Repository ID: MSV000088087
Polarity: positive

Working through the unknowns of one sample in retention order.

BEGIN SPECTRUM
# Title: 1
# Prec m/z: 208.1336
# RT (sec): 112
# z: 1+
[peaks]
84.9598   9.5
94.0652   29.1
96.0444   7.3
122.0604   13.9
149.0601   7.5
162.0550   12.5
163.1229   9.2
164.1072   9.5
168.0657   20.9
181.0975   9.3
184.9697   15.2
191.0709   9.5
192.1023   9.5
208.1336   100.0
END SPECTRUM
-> Neutral losses: C3H9N to 149.0601. Ion formula probably C12H18NO2+.

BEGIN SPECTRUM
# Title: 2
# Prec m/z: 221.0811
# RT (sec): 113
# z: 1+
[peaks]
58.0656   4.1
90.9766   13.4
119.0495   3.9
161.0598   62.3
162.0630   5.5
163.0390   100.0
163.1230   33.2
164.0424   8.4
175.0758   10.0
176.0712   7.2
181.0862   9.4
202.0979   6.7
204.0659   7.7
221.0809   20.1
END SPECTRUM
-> Neutral losses: CH2O2 to 175.0758, C2H4O2 to 161.0598. Tentatively hispolon, CC(=O)C=C(O)C=Cc1ccc(O)c(O)c1 (C12H12O4, [M+H]+).
Chance of each structure for C12H12O4 [M+H]+: hispolon, CC(=O)C=C(O)C=Cc1ccc(O)c(O)c1 (0.64); not listed (0.36)

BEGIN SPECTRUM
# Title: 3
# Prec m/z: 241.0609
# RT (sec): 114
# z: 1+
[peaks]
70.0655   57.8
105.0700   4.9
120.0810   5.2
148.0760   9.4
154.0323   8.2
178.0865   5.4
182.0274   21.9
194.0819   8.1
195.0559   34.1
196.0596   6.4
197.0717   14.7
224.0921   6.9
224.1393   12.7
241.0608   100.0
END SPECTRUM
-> Neutral losses: CO2 to 197.0717, CH2O2 to 195.0559. Small ions: 105.0700 C8H9+, 70.0655 C4H8N+. Often a marker: 70.0655 (proline immonium); isomers are possible.

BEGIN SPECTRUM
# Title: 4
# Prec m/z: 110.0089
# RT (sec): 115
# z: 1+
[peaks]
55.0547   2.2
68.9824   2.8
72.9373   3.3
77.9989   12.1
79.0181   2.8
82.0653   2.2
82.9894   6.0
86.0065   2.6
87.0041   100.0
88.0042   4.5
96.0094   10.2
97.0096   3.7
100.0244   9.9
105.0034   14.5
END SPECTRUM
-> Likely magnesium adduct ion: MgC3H4NO2+.

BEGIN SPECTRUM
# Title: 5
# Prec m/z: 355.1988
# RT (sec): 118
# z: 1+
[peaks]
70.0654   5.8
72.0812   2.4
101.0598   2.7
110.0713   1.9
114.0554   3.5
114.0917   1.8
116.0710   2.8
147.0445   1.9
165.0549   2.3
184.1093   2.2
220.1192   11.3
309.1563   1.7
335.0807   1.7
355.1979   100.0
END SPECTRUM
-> Neutral losses: C2H6O to 309.1563. Small ions: 116.0710 C5H10NO2+, 114.0554 C5H8NO2+, 101.0598 C5H9O2+, 72.0812 C4H10N+, 70.0654 C4H8N+. Often a marker: 70.0654 (proline immonium); isomers are possible.

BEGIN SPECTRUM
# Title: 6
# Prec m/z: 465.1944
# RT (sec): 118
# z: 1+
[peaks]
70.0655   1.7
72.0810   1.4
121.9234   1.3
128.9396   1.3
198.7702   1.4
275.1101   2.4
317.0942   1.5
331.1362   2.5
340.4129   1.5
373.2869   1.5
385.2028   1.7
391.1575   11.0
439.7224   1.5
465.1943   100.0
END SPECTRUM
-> Small ions: 72.0810 C4H10N+, 70.0655 C4H8N+. Often a marker: 70.0655 (proline immonium); isomers are possible.

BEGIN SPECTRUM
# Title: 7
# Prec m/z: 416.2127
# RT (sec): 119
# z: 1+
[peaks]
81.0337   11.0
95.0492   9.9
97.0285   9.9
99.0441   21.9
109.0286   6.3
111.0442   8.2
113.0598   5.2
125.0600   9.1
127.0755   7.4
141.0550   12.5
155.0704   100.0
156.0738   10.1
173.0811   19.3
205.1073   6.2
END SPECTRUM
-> Ion C16H34NO11+, likely [M+NH4]+ of C16H30O11; structure open. Likely class: Organooxygen compounds.

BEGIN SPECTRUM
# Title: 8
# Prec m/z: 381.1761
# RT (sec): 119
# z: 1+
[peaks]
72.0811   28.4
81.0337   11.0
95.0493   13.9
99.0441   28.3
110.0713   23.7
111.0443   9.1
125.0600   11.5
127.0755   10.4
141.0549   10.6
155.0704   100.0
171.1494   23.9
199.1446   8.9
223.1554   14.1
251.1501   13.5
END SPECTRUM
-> The ion is C16H29O10+. A better scan would help confirm this.
Chance of each structure for C16H30O11 [M+H-H2O]+: COCC1OC(OC2C(COC)OC(O)C(OC)C2O)C(OC)C(O)C1O (0.28); COCC1OC(OC2C(COC)OC(O)C(O)C2OC)C(O)C(OC)C1O (0.11); not listed (0.61)

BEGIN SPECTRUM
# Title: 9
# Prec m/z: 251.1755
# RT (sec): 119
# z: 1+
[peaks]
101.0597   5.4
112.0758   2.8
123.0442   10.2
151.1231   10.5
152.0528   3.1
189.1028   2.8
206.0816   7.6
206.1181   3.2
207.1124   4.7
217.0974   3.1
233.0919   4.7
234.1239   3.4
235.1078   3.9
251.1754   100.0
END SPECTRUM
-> Neutral losses: C2H7N to 206.1181. Ion formula probably C14H23N2O2+. A better scan would help confirm this.

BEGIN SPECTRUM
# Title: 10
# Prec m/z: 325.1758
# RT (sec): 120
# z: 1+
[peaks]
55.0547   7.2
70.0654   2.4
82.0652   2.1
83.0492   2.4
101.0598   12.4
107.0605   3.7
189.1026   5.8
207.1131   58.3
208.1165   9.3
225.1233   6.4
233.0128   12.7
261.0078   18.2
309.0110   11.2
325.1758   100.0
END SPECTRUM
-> Ion formula probably C16H25N2O5+.

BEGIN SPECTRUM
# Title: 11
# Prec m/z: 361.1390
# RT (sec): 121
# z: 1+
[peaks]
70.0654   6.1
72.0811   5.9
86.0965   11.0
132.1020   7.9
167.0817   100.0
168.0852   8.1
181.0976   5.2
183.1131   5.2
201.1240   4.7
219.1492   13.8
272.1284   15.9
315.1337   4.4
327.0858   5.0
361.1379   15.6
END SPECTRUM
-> Ion formula probably C18H21N2O6+.

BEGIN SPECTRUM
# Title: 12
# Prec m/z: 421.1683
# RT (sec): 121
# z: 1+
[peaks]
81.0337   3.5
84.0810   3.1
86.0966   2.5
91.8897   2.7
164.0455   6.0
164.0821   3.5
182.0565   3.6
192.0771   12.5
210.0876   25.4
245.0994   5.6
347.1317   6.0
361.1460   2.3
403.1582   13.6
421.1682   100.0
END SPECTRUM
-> Neutral losses: H2O to 403.1582. Small ions: 86.0966 C5H12N+, 84.0810 C5H10N+, 81.0337 C5H5O+. Tentative formulas, best first: C20H23F2N4O4+ (score 0.57, explains 79%). The first would be C20H22F2N4O4 as [M+H]+.

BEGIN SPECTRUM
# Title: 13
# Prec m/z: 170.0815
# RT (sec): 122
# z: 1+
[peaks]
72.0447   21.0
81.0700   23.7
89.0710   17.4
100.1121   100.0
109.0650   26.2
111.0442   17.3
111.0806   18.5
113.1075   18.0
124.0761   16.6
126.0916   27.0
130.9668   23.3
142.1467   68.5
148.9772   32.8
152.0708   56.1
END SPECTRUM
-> Neutral losses: H2O to 152.0708, CO2 to 126.0916, CH2O2 to 124.0761. The ion is C8H12NO3+. A better scan would help confirm this.

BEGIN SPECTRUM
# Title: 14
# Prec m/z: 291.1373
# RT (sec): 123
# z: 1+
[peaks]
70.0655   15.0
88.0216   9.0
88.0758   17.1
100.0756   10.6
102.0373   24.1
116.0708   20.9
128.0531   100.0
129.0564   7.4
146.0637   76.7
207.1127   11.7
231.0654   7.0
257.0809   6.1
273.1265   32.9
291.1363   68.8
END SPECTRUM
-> Neutral losses: H2O to 273.1265. Ion formula probably C12H23N2O4S+. A better scan would help confirm this.

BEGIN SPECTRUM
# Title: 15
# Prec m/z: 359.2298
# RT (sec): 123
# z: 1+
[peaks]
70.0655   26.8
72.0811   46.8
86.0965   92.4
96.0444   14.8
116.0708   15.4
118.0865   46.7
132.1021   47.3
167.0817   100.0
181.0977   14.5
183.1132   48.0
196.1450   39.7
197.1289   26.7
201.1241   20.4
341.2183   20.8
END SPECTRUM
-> Tentatively Gln-Val-Leu, CC(C)CC(NC(=O)C(NC(=O)C(N)CCC(N)=O)C(C)C)C(=O)O or a related isomer (C16H30N4O5, [M+H]+). A better scan would help confirm this.
Chance of each structure for C16H30N4O5 [M+H]+: Gln-Val-Leu, CC(C)CC(NC(=O)C(NC(=O)C(N)CCC(N)=O)C(C)C)C(=O)O (0.14); Gln-Val-Ile, CCC(C)C(NC(=O)C(NC(=O)C(N)CCC(N)=O)C(C)C)C(=O)O (0.08); Gln-Leu-Val, CC(C)CC(NC(=O)C(N)CCC(N)=O)C(=O)NC(C(=O)O)C(C)C (0.04); not listed (0.74)

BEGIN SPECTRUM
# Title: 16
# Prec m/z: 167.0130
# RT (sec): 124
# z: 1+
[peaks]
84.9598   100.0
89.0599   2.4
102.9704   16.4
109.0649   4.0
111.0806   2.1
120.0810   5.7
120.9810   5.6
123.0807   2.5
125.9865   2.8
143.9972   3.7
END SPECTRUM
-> Likely inorganic or metal-containing ion.

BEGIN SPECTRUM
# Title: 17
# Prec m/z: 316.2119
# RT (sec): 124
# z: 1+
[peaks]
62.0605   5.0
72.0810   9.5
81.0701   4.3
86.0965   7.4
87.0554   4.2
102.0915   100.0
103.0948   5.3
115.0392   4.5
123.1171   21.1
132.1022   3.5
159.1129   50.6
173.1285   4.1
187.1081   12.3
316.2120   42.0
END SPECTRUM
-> Ion C16H30NO5+, likely [M+H]+ of C16H29NO5; structure open. A better scan would help confirm this.
Chance of each structure for C16H29NO5 [M+H]+: COC(=O)CCC(=O)OCCN1C(C)(C)CC(O)CC1(C)C (0.09); CC1(C)CC(OC(=O)CCCC(=O)O)CC(C)(C)N1CCO (in silico) (0.03); not listed (0.88)

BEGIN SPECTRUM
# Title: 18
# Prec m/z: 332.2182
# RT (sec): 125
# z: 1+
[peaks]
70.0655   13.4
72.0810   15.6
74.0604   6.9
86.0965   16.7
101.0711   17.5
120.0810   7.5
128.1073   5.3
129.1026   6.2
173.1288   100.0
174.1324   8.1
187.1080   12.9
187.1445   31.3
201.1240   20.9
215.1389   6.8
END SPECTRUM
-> Ion C15H30N3O5+, likely [M+H]+ of C15H29N3O5; structure open.
Chance of each structure for C15H29N3O5 [M+H]+: Thr-Val-Leu, CC(C)CC(NC(=O)C(NC(=O)C(N)C(C)O)C(C)C)C(=O)O (0.20); Thr-Val-Ile, CCC(C)C(NC(=O)C(NC(=O)C(N)C(C)O)C(C)C)C(=O)O (0.14); not listed (0.66)

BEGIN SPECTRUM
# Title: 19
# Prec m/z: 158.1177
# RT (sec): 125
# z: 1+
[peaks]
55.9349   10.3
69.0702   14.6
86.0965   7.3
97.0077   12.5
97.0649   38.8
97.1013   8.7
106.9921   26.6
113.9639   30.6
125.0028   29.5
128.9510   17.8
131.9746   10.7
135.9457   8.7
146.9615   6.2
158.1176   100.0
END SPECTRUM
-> Ion C8H16NO2+, likely [M+H]+ of C8H15NO2; structure open.

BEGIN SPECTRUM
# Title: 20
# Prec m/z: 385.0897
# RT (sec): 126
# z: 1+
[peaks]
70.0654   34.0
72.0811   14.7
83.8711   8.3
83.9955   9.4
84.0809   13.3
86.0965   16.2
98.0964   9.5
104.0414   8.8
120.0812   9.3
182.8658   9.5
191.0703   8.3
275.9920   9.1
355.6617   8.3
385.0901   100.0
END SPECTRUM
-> Small ions: 98.0964 C6H12N+, 86.0965 C5H12N+, 84.0809 C5H10N+, 72.0811 C4H10N+, 70.0654 C4H8N+. Often a marker: 86.0965 (leucine or isoleucine immonium), 84.0809 (lysine or pipecolate immonium), 70.0654 (proline immonium); isomers are possible.

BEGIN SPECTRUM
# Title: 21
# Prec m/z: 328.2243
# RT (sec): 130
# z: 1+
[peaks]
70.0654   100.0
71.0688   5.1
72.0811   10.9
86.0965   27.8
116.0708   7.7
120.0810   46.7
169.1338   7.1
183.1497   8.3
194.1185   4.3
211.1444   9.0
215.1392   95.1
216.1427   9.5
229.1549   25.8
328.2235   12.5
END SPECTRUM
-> Tentatively CCC(C)C(NC(=O)C1CCCN1C(=O)C(N)C(C)C)C(=O)O or a related isomer (C16H29N3O4, [M+H]+).
Chance of each structure for C16H29N3O4 [M+H]+: Ile-Pro-Val, CCC(C)C(N)C(=O)N1CCCC1C(=O)NC(C(=O)O)C(C)C (0.28); Leu-Pro-Val, CC(C)CC(N)C(=O)N1CCCC1C(=O)NC(C(=O)O)C(C)C (0.10); CCC(C)C(NC(=O)C1CCCN1C(=O)C(N)C(C)C)C(=O)O (0.03); not listed (0.59)

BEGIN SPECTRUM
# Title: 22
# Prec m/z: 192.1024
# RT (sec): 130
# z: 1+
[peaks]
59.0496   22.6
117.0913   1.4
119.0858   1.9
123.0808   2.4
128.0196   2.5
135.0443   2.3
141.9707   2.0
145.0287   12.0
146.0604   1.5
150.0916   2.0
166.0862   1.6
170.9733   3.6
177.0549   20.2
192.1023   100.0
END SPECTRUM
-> Ion formula probably C11H14NO2+. Possibly formed in the source.

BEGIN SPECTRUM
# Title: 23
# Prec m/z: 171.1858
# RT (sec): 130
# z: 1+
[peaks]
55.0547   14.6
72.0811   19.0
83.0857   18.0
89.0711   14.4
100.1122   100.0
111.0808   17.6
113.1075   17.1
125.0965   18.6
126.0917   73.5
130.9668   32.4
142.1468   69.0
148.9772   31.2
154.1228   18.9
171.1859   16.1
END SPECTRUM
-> Ion C10H23N2+, likely [M+H]+ of C10H22N2; structure open.

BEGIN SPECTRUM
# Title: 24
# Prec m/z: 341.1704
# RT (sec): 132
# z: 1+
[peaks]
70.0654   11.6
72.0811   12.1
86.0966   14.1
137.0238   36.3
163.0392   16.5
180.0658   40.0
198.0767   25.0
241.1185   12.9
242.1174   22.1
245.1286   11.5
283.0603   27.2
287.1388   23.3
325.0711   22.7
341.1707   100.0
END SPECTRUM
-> Neutral losses: 3 H2O to 287.1388. Ion C16H25N2O6+, likely [M+H]+ of C16H24N2O6; structure open. A better scan would help confirm this.

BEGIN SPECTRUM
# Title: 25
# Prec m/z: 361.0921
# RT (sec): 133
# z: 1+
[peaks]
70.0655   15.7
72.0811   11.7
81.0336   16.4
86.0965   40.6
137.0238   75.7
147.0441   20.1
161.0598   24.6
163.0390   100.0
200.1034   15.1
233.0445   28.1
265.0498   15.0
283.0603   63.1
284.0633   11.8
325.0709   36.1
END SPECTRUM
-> Neutral losses: 2 H2O to 325.0709. Small ions: 86.0965 C5H12N+, 81.0336 C5H5O+, 72.0811 C4H10N+, 70.0655 C4H8N+. Often a marker: 86.0965 (leucine or isoleucine immonium), 70.0655 (proline immonium); isomers are possible.

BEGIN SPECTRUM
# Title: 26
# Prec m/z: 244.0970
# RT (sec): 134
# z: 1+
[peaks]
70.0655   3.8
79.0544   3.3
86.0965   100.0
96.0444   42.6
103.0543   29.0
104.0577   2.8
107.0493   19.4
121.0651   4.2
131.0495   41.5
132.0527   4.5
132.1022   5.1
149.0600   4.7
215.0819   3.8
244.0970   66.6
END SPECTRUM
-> Ion formula probably C14H14NO3+.
Chance of each structure for C14H14NO3 [M]+: 2-(3-hydroxypyridin-1-ium-1-yl)-3-phenylpropanoate, O=C(O)C(Cc1ccccc1)[n+]1cccc(O)c1 (0.46); not listed (0.54)

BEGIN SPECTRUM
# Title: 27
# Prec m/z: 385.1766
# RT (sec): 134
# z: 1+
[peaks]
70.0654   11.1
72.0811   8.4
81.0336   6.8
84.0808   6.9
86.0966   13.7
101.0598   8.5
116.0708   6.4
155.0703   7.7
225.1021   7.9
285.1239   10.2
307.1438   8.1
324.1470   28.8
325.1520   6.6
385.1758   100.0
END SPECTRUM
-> Ion C21H25N2O5+, likely [M+H]+ of C21H24N2O5; structure open. A better scan would help confirm this.
Chance of each structure for C21H21NO5 [M+NH4]+: (4-oxo-3-phenoxychromen-7-yl) 2-amino-3-methylpentanoate, CCC(C)C(N)C(=O)Oc1ccc2c(=O)c(Oc3ccccc3)coc2c1 (0.11); not listed (0.89)

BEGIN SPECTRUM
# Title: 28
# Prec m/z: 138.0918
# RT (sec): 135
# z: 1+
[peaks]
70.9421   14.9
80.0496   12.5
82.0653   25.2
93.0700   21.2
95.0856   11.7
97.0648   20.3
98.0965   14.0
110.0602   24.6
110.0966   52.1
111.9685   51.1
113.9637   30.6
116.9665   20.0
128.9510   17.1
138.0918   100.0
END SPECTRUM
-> Neutral losses: CO to 110.0966, C2H4 to 110.0602, HNCO to 95.0856, CH3NO to 93.0700. Ion formula probably C8H12NO+. A better scan would help confirm this.

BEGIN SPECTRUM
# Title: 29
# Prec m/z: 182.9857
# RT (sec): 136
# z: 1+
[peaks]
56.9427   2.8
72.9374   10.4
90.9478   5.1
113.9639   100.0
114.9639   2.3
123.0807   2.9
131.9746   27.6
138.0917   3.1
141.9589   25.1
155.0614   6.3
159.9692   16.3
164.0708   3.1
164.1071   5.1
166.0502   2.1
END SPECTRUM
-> Likely inorganic or metal-containing ion.
